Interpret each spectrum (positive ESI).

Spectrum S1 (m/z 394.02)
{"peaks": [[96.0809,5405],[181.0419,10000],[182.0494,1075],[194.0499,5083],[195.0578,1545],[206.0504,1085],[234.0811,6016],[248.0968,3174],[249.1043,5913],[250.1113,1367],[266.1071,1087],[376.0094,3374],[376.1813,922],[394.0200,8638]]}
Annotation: Fragments with one fitting formula: 96.0809 C6H10N+. No formula scored well. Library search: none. Retention time: 6.1 min.

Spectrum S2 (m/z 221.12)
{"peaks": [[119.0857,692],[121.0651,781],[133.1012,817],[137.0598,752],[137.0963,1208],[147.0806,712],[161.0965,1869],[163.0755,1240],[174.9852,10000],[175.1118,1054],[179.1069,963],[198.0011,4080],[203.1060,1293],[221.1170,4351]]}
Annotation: No formula scored well. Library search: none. Retention time: 6.1 min.

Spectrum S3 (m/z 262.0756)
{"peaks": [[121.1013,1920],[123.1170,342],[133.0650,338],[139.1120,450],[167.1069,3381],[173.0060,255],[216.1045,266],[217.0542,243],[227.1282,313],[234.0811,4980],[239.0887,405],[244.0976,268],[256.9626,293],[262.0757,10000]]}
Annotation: Likely metal adduct ion. Retention time: 6.2 min.

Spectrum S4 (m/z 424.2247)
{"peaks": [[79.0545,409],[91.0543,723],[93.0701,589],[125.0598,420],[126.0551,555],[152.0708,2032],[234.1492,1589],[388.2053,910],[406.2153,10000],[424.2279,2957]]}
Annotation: Fragments with one fitting formula: 152.0708 C8H10NO2+, 126.0551 C6H8NO2+, 93.0701 C7H9+, 91.0543 C7H7+. No formula scored well. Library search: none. Retention time: 6.2 min.

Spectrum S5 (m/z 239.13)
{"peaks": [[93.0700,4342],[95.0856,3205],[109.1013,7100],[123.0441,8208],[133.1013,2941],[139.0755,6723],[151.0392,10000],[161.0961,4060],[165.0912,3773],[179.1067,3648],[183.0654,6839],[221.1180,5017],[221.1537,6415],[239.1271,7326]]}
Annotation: Fragments with one fitting formula: 133.1013 C10H13+, 109.1013 C8H13+, 95.0856 C7H11+, 93.0700 C7H9+. No formula scored well. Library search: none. Retention time: 6.2 min.

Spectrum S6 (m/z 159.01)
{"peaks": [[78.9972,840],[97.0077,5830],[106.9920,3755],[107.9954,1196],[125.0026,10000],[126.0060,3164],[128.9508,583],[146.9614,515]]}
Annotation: Probably not a sample metabolite as such: calcium adduct ion, CaC6H5N3+. Retention time: 6.2 min.

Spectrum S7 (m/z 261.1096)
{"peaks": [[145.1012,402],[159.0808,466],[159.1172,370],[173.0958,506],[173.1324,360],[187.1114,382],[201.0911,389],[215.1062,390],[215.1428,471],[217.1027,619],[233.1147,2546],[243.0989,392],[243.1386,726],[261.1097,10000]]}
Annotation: Fragments with one fitting formula: 159.1172 C12H15+, 145.1012 C11H13+. No formula scored well. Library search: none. Retention time: 6.3 min.

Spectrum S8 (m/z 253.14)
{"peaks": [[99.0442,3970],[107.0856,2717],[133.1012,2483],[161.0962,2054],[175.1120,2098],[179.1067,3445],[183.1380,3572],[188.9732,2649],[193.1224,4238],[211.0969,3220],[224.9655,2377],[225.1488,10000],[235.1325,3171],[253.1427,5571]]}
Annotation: Fragments with one fitting formula: 99.0442 C5H7O2+. No formula scored well. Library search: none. Retention time: 6.4 min.

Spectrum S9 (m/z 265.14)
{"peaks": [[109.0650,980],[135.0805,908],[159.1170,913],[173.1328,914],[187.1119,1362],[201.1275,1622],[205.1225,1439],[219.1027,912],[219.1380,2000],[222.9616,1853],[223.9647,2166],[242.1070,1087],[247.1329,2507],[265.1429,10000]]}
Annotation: Fragments with one fitting formula: 109.0650 C7H9O+. No formula scored well. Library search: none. Retention time: 6.4 min.

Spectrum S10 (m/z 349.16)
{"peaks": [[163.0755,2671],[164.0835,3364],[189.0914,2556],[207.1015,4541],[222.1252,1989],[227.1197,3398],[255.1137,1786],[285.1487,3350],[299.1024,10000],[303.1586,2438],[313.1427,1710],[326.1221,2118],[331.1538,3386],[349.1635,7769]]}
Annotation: No formula scored well. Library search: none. Retention time: 6.5 min.

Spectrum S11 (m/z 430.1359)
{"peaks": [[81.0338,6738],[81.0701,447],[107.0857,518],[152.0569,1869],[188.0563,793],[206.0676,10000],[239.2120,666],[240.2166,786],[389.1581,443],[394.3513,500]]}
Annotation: Fragments with one fitting formula: 107.0857 C8H11+, 81.0338 C5H5O+. No formula scored well. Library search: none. Retention time: 6.5 min.

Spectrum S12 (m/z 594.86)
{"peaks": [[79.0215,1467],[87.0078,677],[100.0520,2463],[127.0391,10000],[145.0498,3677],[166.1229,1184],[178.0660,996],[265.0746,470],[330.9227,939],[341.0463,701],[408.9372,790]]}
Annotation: Fragments with one fitting formula: 166.1229 C10H16NO+, 145.0498 C6H9O4+, 127.0391 C6H7O3+, 87.0078 C3H3O3+. No formula scored well. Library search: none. Retention time: 6.5 min.

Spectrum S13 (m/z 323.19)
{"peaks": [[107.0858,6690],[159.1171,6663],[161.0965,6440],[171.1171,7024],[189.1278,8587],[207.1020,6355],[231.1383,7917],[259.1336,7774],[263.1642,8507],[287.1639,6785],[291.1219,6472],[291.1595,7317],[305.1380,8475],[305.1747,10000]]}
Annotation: Likely metal adduct ion. Retention time: 6.5 min.

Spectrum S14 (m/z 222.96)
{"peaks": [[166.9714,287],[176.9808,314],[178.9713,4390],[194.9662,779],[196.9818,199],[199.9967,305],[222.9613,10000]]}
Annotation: Likely inorganic or metal-containing ion. Retention time: 6.5 min.

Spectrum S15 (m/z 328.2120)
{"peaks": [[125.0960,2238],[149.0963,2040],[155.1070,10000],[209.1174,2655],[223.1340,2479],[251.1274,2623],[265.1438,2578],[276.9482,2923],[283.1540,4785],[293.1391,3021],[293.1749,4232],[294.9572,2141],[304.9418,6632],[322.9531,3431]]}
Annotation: Fragments with one fitting formula: 155.1070 C9H15O2+, 149.0963 C10H13O+, 125.0960 C8H13O+. No formula scored well. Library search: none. Retention time: 6.6 min.

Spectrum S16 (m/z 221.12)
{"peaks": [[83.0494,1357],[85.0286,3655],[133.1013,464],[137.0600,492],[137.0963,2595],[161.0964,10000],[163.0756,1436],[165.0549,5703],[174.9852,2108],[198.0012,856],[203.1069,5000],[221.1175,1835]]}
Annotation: No formula scored well. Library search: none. Retention time: 6.6 min.

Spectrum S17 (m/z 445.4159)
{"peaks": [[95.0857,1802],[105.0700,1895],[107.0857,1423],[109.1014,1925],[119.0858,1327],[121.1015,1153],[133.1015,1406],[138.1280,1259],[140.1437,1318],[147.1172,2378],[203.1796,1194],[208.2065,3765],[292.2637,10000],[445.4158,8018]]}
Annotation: Fragments with one fitting formula: 147.1172 C11H15+, 140.1437 C9H18N+, 138.1280 C9H16N+, 133.1015 C10H13+, 121.1015 C9H13+, 119.0858 C9H11+, 109.1014 C8H13+, 107.0857 C8H11+, 105.0700 C8H9+, 95.0857 C7H11+. No formula scored well. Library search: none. Retention time: 6.6 min.

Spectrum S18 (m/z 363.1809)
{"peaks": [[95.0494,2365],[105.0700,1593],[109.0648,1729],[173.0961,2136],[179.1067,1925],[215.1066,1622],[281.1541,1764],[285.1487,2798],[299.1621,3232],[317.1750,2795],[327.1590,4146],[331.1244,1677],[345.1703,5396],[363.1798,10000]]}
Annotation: Fragments with one fitting formula: 109.0648 C7H9O+, 105.0700 C8H9+, 95.0494 C6H7O+. No formula scored well. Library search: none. Retention time: 6.7 min.

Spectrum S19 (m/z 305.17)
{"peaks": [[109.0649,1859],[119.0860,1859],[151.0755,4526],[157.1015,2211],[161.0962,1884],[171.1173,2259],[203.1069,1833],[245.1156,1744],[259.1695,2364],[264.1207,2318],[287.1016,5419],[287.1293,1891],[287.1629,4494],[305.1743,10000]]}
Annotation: Probably not a sample metabolite as such: calcium adduct ion, CaC13H31NO2S+. Retention time: 6.7 min.

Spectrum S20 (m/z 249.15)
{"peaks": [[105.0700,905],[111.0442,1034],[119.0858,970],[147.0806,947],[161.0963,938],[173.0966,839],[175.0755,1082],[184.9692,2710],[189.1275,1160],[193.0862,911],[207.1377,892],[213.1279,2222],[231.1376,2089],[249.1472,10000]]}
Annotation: Fragments with one fitting formula: 119.0858 C9H11+, 111.0442 C6H7O2+, 105.0700 C8H9+. No formula scored well. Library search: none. Retention time: 6.7 min.

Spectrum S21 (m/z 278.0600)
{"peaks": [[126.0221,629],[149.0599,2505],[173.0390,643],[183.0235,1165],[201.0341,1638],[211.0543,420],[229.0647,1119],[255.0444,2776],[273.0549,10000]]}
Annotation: Likely metal adduct ion. Retention time: 6.7 min.

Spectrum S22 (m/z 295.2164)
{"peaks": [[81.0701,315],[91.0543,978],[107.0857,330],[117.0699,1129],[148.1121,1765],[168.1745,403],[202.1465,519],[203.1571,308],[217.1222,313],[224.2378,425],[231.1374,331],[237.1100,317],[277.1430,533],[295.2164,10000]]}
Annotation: Possibly a dimer of the ion at 148.1121. Fragments with one fitting formula: 148.1121 C10H14N+, 117.0699 C9H9+, 107.0857 C8H11+, 91.0543 C7H7+, 81.0701 C6H9+. Often a marker: 91.0543 (benzyl or tropylium); isomers are possible. No formula scored well. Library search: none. Retention time: 6.7 min.

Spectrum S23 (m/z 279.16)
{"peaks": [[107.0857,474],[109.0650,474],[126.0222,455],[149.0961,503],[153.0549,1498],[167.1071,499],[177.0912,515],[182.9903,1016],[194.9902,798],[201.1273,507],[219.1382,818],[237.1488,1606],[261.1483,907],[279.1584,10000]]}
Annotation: Fragments with one fitting formula: 153.0549 C8H9O3+, 149.0961 C10H13O+, 109.0650 C7H9O+, 107.0857 C8H11+. No formula scored well. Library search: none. Retention time: 6.7 min.

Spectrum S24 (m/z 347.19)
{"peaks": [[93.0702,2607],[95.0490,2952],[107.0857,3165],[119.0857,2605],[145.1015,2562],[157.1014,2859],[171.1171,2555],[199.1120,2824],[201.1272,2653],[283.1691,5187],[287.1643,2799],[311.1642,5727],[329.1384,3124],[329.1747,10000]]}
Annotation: Probably not a sample metabolite as such: calcium adduct ion, CaC16H34NO2Cl+. Retention time: 6.8 min.

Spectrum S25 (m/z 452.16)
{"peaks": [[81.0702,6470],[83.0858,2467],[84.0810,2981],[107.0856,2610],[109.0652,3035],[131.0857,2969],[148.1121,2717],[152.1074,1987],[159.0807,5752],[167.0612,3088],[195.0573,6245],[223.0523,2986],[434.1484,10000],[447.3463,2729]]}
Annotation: Fragments with one fitting formula: 167.0612 C11H7N2+, 152.1074 C9H14NO+, 148.1121 C10H14N+, 131.0857 C10H11+, 109.0652 C7H9O+, 107.0856 C8H11+, 84.0810 C5H10N+, 83.0858 C6H11+, 81.0702 C6H9+. Often a marker: 84.0810 (lysine or pipecolate immonium); isomers are possible. No formula scored well. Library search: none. Retention time: 6.8 min.

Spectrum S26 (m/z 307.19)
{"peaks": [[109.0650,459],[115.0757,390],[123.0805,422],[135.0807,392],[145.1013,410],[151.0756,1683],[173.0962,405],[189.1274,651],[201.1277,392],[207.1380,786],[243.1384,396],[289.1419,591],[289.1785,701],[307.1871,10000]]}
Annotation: Fragments with one fitting formula: 145.1013 C11H13+, 135.0807 C9H11O+, 123.0805 C8H11O+, 115.0757 C6H11O2+, 109.0650 C7H9O+. No formula scored well. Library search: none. Retention time: 6.8 min.

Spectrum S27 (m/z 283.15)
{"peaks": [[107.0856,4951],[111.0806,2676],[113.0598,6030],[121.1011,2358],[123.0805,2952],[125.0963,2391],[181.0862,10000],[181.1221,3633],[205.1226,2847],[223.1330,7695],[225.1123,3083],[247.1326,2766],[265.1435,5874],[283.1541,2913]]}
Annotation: Fragments with one fitting formula: 125.0963 C8H13O+, 121.1011 C9H13+, 113.0598 C6H9O2+, 111.0806 C7H11O+, 107.0856 C8H11+. No formula scored well. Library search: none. Retention time: 6.8 min.

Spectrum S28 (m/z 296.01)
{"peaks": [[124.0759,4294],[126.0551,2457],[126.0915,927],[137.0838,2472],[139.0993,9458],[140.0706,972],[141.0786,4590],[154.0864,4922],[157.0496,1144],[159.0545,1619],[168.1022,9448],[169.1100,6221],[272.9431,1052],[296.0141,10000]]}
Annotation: No formula scored well. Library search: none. Retention time: 6.8 min.

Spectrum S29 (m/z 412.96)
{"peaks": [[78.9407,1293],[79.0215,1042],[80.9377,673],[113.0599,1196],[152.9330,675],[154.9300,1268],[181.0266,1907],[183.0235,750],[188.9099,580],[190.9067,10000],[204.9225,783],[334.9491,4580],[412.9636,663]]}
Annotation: Likely inorganic or metal-containing ion. Retention time: 6.8 min.

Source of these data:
Organism listed for the study: Pseudonitzschia
Mass spectrometer: Q-Exactive
Study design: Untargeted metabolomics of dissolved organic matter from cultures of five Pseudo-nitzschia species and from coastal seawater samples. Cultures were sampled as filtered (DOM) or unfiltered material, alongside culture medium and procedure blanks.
Setting: coastal seawater site
Material: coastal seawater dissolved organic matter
Extract: unfiltered
Project: Pseudonitzschia Metabolomes
MassIVE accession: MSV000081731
